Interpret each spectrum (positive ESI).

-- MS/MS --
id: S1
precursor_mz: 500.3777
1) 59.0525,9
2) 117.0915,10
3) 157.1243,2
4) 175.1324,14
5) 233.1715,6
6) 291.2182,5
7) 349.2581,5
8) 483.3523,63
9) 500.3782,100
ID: Tentative composition C24H54NO9+. The call may need more than this one scan. RT = 34 s.
Candidates for C24H50O9 [M+NH4]+, with the chance of each: PPG (8), CC(O)COC(C)COC(C)COC(C)COC(C)COC(C)COC(C)COC(C)CO 11% | not listed 89%
Peak assignments: m/z 117.0915 C6H13O2+ | m/z 175.1324 C9H19O3+ | m/z 483.3523 C24H51O9+ (NH3 lost) | m/z 500.3782 C24H54NO9+ precursor

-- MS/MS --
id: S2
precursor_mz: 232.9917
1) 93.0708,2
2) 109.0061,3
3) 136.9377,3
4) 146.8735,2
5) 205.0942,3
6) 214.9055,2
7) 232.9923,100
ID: Tentative composition C7H6N4NaS2+. RT = 34 s

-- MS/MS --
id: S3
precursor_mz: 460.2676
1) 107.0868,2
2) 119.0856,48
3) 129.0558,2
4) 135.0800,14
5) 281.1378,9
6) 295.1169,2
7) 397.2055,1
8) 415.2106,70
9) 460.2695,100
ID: Tentative composition C26H38NO6+. RT = 38 s.
Peak assignments: m/z 119.0856 C9H11+ | m/z 135.0800 C9H11O+ | m/z 281.1378 C15H21O5+ | m/z 415.2106 C24H31O6+ (C2H7N lost) | m/z 460.2695 C26H38NO6+ precursor

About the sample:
Organism: Mus musculus
Study design: Male mice of three strains (BKS, BL6, BTBR) with wild-type or db/+ or ob/+ genotypes were fed a control diet or a 54% lard high-fat diet for about 32 weeks. Lipidomics of sciatic nerve was used to find lipid changes linked to diet-induced peripheral neuropathy.
Run details: treatment: high-fat diet (54% kcal lard); genotype: db/+ heterozygote; method: QTOF positive mode; strain: BL6 (C57BL/6J); material: sciatic nerve; time: 36 weeks of age
Title: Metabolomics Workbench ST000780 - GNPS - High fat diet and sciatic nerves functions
